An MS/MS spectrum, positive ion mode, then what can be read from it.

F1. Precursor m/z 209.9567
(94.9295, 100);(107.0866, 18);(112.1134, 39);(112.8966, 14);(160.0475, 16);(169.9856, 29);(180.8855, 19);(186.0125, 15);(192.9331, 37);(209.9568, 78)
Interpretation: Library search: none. Formula: undetermined. Elutes at 0.3 min.

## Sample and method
Organism or sample type: Mus musculus
Instrument: Q-Exactive
Preparation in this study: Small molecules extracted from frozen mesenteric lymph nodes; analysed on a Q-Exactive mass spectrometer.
Sample metadata: medium: high-fat diet; time: 4 weeks; latitude and longitude as deposited: 32.84 N, 117.26 W; treatment: IHH exposure in chamber; material: mesenteric lymph node; genotype: LDLR knockout
Title: Mouse Mesenteric Lymph Node Metabolites
